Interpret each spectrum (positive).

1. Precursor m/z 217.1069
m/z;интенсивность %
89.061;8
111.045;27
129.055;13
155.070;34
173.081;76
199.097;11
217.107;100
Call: [M+H]+ of C10H16O5; best candidate, uncertain: Lactone G (AA-DEG), O=C1CCCCC(=O)OCCOCCO1. This scan alone may not settle the call. Retention 16.8 min.
Candidates for C10H16O5 [M+H]+, with the chance of each: Lactone G (AA-DEG), O=C1CCCCC(=O)OCCOCCO1 (0.58); not listed (0.42)
Peak assignments: 89.061 C4H9O2+; 111.045 C6H7O2+; 129.055 C6H9O3+; 155.070 C8H11O3+; 173.081 C8H13O4+; 199.097 C10H15O4+; 217.107 C10H17O5+ (precursor)

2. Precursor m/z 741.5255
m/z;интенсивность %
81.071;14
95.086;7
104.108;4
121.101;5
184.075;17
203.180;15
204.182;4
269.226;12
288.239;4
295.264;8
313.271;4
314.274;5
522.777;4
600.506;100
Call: Ion formula probably C41H75NO8P+. What was isolated is the M+1 isotope of that ion. Retention 16.8 min.

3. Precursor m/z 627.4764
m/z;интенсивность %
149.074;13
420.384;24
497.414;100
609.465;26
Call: Mass differences fit H2O to 609.465. Tentative formulas, best first: C35H67N2O5S+ 0.18. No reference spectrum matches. Retention 16.8 min.

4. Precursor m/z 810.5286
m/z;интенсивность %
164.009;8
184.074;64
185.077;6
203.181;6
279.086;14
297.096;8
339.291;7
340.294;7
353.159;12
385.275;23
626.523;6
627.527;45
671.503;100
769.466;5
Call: C44H77NO10P+; most likely C44H76NO10P as [M+H]+. No structure assigned. Class: Glycerophospholipids. Retention 16.8 min.
Peak assignments: 203.181 C15H23+; 279.086 C14H15O6+; 297.096 C14H17O7+; 339.291 C21H39O3+; 353.159 C18H25O7+; 385.275 C25H37O3+; 671.503 C38H72O7P+

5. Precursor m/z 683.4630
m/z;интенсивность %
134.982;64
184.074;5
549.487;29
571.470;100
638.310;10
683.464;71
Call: C36H69NaO8P+; most likely C36H69O8P as [M+Na]+. No structure assigned. Class: Glycerophospholipids. Retention 16.8 min.
Candidates for C36H69O8P [M+Na]+, with the chance of each: CCCCCCCCC=CCCCCCCCC(=O)OC(COC(=O)CCCCCCCCCCCCC)COP(=O)(O)OC (0.12); CCCCCCC=CCCCCCCCC(=O)OC(COC(=O)CCCCCCCCCCCCCCC)COP(=O)(O)OC (0.09); CCCCCCCCC=CCCCCCCCCCC(=O)OC(COC(=O)CCCCCCCCCCC)COP(=O)(O)OC (0.08); CCCCCCCCCC=CCCCCCCCC(=O)OC(COC(=O)CCCCCCCCCCCC)COP(=O)(O)OC (0.07); not listed (0.64)
Peak assignments: 134.982 CH5NaO4P+; 571.470 C35H64NaO4+; 683.464 C36H69NaO8P+ (precursor)

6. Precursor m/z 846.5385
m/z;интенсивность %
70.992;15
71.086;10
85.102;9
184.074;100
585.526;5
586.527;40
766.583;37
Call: Mass differences fit SO3 to 766.583. Low-mass fragments fit 85.102 C6H13+. No confident formula. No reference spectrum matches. Retention 16.9 min.

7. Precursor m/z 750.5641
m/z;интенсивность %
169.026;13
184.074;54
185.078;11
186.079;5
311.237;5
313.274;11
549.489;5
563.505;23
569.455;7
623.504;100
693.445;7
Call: A weak lead: PS O-34:0, C40H80NO9P, [M+H]+. Retention 16.9 min.
Peak assignments: 169.026 C4H10O5P+; 311.237 C22H31O+; 313.274 C19H37O3+; 549.489 C35H65O4+; 563.505 C36H67O4+

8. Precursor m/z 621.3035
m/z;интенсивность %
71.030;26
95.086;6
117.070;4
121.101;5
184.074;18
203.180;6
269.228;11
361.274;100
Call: Likely the lipid LPI 20:4 (C29H49O12P, [M+H]+). Retention 16.9 min.
Peak assignments: 95.086 C7H11+; 117.070 C9H9+; 121.101 C9H13+; 203.180 C15H23+; 361.274 C23H37O3+

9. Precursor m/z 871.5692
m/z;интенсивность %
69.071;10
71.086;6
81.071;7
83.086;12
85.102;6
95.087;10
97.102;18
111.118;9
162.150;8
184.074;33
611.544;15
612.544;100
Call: Low-mass fragments fit 162.150 C8H20NO2+, 111.118 C8H15+, 97.102 C7H13+, 85.102 C6H13+, 71.086 C5H11+. No confident formula. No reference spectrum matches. Retention 16.9 min.

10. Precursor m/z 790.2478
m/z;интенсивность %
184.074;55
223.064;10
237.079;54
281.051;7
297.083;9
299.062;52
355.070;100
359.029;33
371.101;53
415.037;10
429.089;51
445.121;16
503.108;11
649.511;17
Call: Likely siloxane background ion. Retention 16.9 min.

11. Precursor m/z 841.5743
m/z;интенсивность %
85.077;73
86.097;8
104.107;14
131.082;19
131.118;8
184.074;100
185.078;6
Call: Low-mass fragments fit 131.118 C6H15N2O+, 131.082 C5H11N2O2+, 104.107 C5H14NO+, 86.097 C5H12N+, 85.077 C4H9N2+. No confident formula. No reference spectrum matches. Retention 17.0 min.

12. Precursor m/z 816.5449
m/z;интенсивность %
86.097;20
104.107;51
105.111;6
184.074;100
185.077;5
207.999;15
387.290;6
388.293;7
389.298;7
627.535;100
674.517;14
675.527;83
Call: Mass differences fit C2H8NO4P to 675.527. Low-mass fragments fit 104.107 C5H14NO+, 86.097 C5H12N+. No confident formula. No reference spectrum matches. Retention 17.0 min.

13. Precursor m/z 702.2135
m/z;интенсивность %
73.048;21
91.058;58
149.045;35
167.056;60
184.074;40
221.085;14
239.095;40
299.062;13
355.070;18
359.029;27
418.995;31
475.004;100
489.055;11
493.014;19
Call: Likely siloxane background ion. Retention 17.0 min.

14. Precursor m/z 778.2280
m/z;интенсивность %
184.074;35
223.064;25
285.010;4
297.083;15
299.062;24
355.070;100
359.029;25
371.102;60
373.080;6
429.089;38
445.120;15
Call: Likely siloxane background ion. Retention 17.0 min.

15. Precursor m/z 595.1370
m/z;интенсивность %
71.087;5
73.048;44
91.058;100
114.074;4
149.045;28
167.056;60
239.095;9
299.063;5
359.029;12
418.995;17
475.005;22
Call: Likely siloxane background ion. Retention 17.0 min.

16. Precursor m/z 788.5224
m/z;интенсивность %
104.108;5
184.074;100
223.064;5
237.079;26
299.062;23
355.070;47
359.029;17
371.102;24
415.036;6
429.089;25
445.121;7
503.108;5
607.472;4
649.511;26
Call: Ion formula probably C45H75NO8P+. Class: Glycerophospholipids. This scan alone may not settle the call. Retention 17.0 min.
Peak assignments: 104.108 C5H14NO+; 237.079 C15H11NO2+•

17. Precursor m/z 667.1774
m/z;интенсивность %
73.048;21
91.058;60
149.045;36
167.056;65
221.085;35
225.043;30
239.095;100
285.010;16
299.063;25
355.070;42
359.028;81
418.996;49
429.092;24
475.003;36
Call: Likely siloxane background ion. Retention 17.0 min.

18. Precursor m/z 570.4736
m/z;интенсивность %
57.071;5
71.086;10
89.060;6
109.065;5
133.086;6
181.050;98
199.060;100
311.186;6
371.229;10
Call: C33H64NO6+; most likely C33H60O6 as [M+NH4]+. No structure assigned. Retention 17.0 min.
Candidates for C33H60O6 [M+NH4]+, with the chance of each: tris(2-ethylhexyl) cyclohexane-1,2,4-tricarboxylate, CCCCC(CC)COC(=O)C1CCC(C(=O)OCC(CC)CCCC)C(C(=O)OCC(CC)CCCC)C1 (0.19); tris(2-ethylhexyl) cyclohexane-1,2,3-tricarboxylate, CCCCC(CC)COC(=O)C1CCCC(C(=O)OCC(CC)CCCC)C1C(=O)OCC(CC)CCCC (0.05); tris(2-ethylhexyl) cyclohexane-1,3,5-tricarboxylate, CCCCC(CC)COC(=O)C1CC(C(=O)OCC(CC)CCCC)CC(C(=O)OCC(CC)CCCC)C1 (0.05); tris(6-methylheptyl) cyclohexane-1,2,4-tricarboxylate, CC(C)CCCCCOC(=O)C1CCC(C(=O)OCCCCCC(C)C)C(C(=O)OCCCCCC(C)C)C1 (0.04); trioctyl cyclohexane-1,2,4-tricarboxylate, CCCCCCCCOC(=O)C1CCC(C(=O)OCCCCCCCC)C(C(=O)OCCCCCCCC)C1 (0.04); not listed (0.63)
Peak assignments: 57.071 C4H9+; 71.086 C5H11+; 109.065 C7H9O+; 181.050 C9H9O4+; 199.060 C9H11O5+; 311.186 C17H27O5+

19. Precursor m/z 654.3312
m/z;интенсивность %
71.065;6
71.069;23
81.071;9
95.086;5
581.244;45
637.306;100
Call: C33H54NO8P2+; most likely C33H50O8P2 as [M+NH4]+. No structure assigned. This scan alone may not settle the call. Retention 17.0 min.
Candidates for C33H50O8P2 [M+NH4]+, with the chance of each: CC(C)(C)c1ccc(OP2(=O)OCC3(CO2)COP(=O)(Oc2ccc(C(C)(C)C)cc2C(C)(C)C)OC3)c(C(C)(C)C)c1 (0.32); CC(C)(C)c1cccc(C(C)(C)C)c1OP1(=O)OCC2(CO1)COP(=O)(Oc1c(C(C)(C)C)cccc1C(C)(C)C)OC2 (in silico) (0.04); not listed (0.64)
Peak assignments: 81.071 C6H9+; 95.086 C7H11+; 581.244 C29H43O8P2+; 637.306 C33H51O8P2+

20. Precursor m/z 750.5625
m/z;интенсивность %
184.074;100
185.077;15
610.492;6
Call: A weak lead: PS O-34:0, C40H80NO9P, [M+H]+. Retention 17.1 min.

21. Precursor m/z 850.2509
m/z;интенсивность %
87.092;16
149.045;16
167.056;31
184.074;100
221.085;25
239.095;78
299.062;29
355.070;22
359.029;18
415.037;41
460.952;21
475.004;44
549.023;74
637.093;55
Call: Low-mass fragments fit 149.045 C5H9O5+, 87.092 C4H11N2+. No confident formula. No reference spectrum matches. Retention 17.1 min.

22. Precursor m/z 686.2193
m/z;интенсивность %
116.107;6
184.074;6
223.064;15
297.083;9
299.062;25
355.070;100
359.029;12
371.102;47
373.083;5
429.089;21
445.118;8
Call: Likely siloxane background ion. Retention 17.1 min.

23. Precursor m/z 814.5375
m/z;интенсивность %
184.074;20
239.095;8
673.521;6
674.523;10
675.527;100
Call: Ion formula probably C47H77NO8P+. Retention 17.1 min.
Peak assignments: 673.521 C45H69O4+

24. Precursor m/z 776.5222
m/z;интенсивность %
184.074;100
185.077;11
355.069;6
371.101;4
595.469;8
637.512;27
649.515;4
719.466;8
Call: C44H75NO8P+; most likely C44H74NO8P as [M+H]+. No structure assigned. Class: Glycerophospholipids. Retention 17.1 min.
Peak assignments: 595.469 C32H68O7P+; 719.466 C41H68O8P+

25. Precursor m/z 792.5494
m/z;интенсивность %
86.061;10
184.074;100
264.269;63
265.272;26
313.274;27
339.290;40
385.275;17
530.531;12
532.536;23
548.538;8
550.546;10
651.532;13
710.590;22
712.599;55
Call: Mass differences fit C2H8NO4P to 651.532. No confident formula. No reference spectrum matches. Retention 17.1 min.

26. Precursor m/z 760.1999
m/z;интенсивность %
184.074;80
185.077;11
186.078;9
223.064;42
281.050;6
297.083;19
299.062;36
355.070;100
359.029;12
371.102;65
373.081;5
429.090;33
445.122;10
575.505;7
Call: Likely siloxane background ion. This scan alone may not settle the call. Retention 17.1 min.

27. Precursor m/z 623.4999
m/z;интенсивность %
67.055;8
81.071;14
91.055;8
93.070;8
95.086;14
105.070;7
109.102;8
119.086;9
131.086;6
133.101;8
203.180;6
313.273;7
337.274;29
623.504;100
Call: Ion formula probably C41H67O4+. Retention 17.1 min.
Peak assignments: 67.055 C5H7+; 81.071 C6H9+; 91.055 C7H7+; 93.070 C7H9+; 95.086 C7H11+; 105.070 C8H9+; 109.102 C8H13+; 119.086 C9H11+; 131.086 C10H11+; 133.101 C10H13+; 203.180 C15H23+; 313.273 C19H37O3+; 337.274 C21H37O3+; 623.504 C41H67O4+ (precursor)

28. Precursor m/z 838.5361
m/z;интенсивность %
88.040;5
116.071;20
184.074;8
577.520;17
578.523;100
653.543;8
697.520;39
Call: Ion formula probably C49H77NO8P+. Retention 17.1 min.

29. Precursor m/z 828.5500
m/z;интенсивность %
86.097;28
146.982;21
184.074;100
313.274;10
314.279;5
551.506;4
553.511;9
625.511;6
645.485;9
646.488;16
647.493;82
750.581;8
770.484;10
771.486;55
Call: Ion formula probably C46H80NNaO8P+. Retention 17.1 min.
Peak assignments: 86.097 C5H12N+; 146.982 C2H5NaO4P+; 313.274 C19H37O3+; 551.506 C35H67O4+

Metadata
Organism or sample type: Mus musculus
Mass spectrometer: Q Exactive
Genotype: wild type
Extract: chloroform lipid extract, 3x diluted
Material: whole brain
Title: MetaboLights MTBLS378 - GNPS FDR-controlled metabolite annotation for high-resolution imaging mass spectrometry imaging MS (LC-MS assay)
Tags: GNPS Metabolomics MetaboLights
MassIVE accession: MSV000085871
